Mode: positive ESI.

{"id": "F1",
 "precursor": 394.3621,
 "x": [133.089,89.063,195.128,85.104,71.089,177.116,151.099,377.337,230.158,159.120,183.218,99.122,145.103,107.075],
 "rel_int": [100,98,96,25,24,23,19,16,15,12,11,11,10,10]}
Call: Losses from the precursor: NH3 to 377.337. RT 7.6 min.

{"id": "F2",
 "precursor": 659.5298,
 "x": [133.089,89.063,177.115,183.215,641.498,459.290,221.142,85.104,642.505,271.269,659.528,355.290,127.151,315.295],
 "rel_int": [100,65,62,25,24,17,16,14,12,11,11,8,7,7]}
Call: Best ion formula, uncertain: C39H72NaO6+. This spectrum alone may not be enough to confirm it. Some main peaks are unassigned, so the spectrum may be mixed. RT 7.6 min.

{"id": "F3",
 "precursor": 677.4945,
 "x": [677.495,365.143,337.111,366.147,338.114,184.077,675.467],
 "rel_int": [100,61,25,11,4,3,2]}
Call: Best ion formula, uncertain: C38H70NaO8+. This ion alone may not settle the call. RT 7.9 min.

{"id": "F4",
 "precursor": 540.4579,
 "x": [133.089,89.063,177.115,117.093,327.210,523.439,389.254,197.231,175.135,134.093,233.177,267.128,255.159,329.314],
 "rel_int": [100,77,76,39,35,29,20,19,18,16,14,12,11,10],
 "label": ["","","","C6H13O2+","","C32H59O5+","","","C9H19O3+","","C12H25O4+","","C14H23O4+",""]}
Call: Best ion formula, uncertain: C32H62NO5+. A better scan would help confirm this. (p = 0.69). RT 7.9 min.

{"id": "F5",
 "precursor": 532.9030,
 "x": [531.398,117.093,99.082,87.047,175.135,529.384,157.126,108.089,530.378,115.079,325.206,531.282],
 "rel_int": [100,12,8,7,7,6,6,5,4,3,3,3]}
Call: Small ions: 117.093 C6H13O2+, 99.082 C6H11O+. RT 7.9 min.

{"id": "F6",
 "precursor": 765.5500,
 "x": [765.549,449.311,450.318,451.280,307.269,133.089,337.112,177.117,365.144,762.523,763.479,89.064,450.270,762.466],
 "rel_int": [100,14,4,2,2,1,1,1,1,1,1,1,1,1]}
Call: Best ion formula, uncertain: C42H79NaO8P+. This ion alone may not settle the call. RT 8.0 min.

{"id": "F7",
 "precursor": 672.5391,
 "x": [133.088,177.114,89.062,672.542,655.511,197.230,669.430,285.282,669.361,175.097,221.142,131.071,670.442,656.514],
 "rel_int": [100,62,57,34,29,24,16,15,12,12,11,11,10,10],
 "label": ["","","","C38H74NO8+ (precursor)","C38H71O8+","","","C18H37O2+","","C8H15O4+","","C6H11O3+","",""]}
Call: Best ion formula, uncertain: C38H74NO8+. A better scan would help confirm this. (p = 0.72). RT 8.0 min.

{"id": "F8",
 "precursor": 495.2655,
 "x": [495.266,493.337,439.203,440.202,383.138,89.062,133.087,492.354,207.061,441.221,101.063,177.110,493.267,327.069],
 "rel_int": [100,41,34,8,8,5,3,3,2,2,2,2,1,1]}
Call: The ion is C30H40O4P+. A better scan would help confirm this. RT 8.1 min.

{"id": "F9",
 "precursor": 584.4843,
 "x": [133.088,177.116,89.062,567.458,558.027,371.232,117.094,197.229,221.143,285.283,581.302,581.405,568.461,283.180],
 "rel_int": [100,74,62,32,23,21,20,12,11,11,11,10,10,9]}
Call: Losses from the precursor: NH3 to 567.458. RT 8.1 min.

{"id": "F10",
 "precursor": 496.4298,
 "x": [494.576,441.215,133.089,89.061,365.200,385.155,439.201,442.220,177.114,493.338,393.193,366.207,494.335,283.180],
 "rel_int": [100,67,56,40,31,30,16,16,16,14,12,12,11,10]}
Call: Small ions: 89.061 C4H9O2+. RT 8.1 min.

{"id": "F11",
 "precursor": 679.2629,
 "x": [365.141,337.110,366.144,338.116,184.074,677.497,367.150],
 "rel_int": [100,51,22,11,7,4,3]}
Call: Formula candidates: C33H43O15+ (score 0.31, explains 89%). RT 8.2 min.

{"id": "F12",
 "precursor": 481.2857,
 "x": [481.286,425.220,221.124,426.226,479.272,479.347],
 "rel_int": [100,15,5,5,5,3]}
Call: Best ion formula, uncertain: C32H37N2O2+. A better scan would help confirm this. RT 8.3 min.

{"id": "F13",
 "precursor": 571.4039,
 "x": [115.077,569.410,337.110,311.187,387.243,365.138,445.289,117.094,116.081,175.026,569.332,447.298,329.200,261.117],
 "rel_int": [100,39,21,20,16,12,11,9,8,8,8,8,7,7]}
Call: Small ions: 115.077 C6H11O2+. RT 8.3 min.

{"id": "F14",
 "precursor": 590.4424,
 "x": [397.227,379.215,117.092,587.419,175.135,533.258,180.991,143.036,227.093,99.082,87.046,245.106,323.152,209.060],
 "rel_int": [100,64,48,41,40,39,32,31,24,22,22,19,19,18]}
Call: Small ions: 99.082 C6H11O+, 87.046 C4H7O2+. RT 8.4 min.

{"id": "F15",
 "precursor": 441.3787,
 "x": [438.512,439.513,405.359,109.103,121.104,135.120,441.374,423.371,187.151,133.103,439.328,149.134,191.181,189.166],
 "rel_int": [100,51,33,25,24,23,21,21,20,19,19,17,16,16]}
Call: Best ion formula, uncertain: C30H49O2+. A better scan would help confirm this. Some main peaks are unassigned, so the spectrum may be mixed. RT 8.4 min.

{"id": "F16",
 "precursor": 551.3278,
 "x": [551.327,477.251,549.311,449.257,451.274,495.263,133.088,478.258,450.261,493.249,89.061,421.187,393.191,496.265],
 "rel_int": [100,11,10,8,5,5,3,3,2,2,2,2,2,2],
 "label": ["C33H44FN2O4+ (precursor)","C29H34FN2O3+","","","","C29H36FN2O4+","","","","C29H34FN2O4+","","","C25H26FO3+",""]}
Call: Ion C33H44FN2O4+, likely [M+H]+ of C33H43FN2O4; structure open. A better scan would help confirm this. (p = 0.71). RT 8.4 min.
Candidates for C33H43FN2O4 [M+H]+, with the chance of each: Cc1nc2c(cc(C3CCC(C)(C)CC3)n2C)c(-c2cc(F)c3c(c2C)CCCO3)c1C(OC(C)(C)C)C(=O)O: 0.27 | none of these: 0.73

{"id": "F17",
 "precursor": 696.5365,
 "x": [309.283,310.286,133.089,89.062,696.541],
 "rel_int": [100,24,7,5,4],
 "label": ["C20H37O2+","","","C4H9O2+",""]}
Call: [M+NH4]+ of C36H70O11; a weak lead is CCCCCCCCC=CCCCCCCCC(=O)OCCOCCOCCOCCOCCOCCOCCOCCOCCO or something close to it. (p = 0.56). RT 8.5 min.
Candidates for C36H70O11 [M+NH4]+, with the chance of each: CCCCCCCCC=CCCCCCCCC(=O)OCCOCCOCCOCCOCCOCCOCCOCCOCCO: 0.56 | none of these: 0.44

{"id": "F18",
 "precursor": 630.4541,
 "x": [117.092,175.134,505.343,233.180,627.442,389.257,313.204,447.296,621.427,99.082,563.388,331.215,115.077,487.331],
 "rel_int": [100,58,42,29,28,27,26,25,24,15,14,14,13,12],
 "label": ["C6H13O2+","C9H19O3+","C26H49O9+","","","C20H37O7+","","","","C6H11O+","","","C6H11O2+",""]}
Call: Best ion formula, uncertain: C32H65NNaO9+. This ion alone may not settle the call. (p = 0.85). RT 8.6 min.

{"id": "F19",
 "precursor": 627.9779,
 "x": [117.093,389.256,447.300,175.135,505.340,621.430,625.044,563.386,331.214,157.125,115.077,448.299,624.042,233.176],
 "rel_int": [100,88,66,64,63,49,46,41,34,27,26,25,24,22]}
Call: Small ions: 117.093 C6H13O2+. RT 8.6 min.

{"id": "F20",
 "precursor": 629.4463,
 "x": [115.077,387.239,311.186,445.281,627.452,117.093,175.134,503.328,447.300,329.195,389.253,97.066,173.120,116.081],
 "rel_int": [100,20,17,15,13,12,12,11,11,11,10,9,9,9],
 "label": ["C6H11O2+","","","","","","C9H19O3+","","","","","C6H9O+","",""]}
Call: Best ion formula, uncertain: C36H62NaO7+. A better scan would help confirm this. (p = 0.57). RT 8.7 min.

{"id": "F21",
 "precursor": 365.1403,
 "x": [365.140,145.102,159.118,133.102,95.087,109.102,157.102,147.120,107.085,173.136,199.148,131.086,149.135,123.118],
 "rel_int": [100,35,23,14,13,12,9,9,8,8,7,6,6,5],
 "label": ["C22H21O5+ (precursor)","C11H13+","C12H15+","C10H13+","C7H11+","C8H13+","C12H13+","","C8H11+","","","C10H11+","",""]}
Call: Best ion formula, uncertain: C22H21O5+. (p = 0.64). RT 8.8 min.

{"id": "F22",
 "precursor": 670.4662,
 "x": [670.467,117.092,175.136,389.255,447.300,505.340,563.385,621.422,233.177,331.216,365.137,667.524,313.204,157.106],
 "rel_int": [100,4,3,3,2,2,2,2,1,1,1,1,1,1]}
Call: Formula candidates: C40H64NO7+ (score 0.15, explains 87%). RT 8.8 min.

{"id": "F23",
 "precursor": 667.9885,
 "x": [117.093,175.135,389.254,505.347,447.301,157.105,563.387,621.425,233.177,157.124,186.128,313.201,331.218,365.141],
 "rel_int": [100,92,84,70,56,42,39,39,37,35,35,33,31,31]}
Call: Small ions: 157.124 C9H17O2+, 117.093 C6H13O2+. RT 8.8 min.

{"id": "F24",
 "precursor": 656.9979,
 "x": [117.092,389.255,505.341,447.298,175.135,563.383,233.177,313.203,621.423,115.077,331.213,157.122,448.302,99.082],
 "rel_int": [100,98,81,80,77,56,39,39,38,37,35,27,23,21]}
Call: Small ions: 99.082 C6H11O+. RT 8.9 min.

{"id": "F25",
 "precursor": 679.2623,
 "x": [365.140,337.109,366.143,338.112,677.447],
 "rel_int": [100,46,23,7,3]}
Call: Formula candidates: C33H43O15+ (score 0.44, explains 77%). RT 8.9 min.

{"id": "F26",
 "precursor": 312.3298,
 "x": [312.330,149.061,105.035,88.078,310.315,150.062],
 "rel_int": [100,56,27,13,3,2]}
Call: The ion is C20H42NO+. A better scan would help confirm this. RT 8.9 min.

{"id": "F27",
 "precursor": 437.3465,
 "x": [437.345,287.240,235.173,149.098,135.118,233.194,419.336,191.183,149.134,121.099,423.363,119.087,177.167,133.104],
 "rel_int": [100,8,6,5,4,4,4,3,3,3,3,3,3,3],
 "label": ["C30H45O2+ (precursor)","C20H31O+","","C10H13O+","C10H15+","","C30H43O+","","C11H17+","","","C9H11+","",""]}
Call: The ion is C30H45O2+. Class: Prenol lipids. A better scan would help confirm this. (p = 0.96). RT 8.9 min.
Candidates for C30H44O2 [M+H]+, with the chance of each: CC1CCC2(C)CCC3(C)C(=CC(=O)C4C5(C)C=CC(=O)C(C)(C)C5CCC43C)C2C1C (in silico): 0.05 | CC1(C)CCC2(C)CCC3(C)C(=CC(=O)C4C5(C)C=CC(=O)C(C)(C)C5CCC43C)C2C1 (in silico): 0.05 | none of these: 0.90

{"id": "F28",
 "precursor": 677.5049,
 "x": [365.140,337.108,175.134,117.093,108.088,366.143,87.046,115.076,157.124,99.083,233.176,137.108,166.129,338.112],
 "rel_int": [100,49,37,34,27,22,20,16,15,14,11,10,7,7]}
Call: Best ion formula, uncertain: C37H70N2NaO7+. A better scan would help confirm this. RT 9.0 min.

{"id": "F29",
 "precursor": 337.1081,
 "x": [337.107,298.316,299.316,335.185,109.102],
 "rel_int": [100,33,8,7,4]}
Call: Best ion formula, uncertain: C18H18NaO5+. A better scan would help confirm this. RT 9.1 min.

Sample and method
Organism or sample type: Homo sapiens
Acquired on: maXis
Preparation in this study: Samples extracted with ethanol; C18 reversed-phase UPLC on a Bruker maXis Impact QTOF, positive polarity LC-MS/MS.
Material: oral cavity swab
Method: C18 RP-UPLC maXis Impact positive mode
Clinical group: healthy late preterm infant
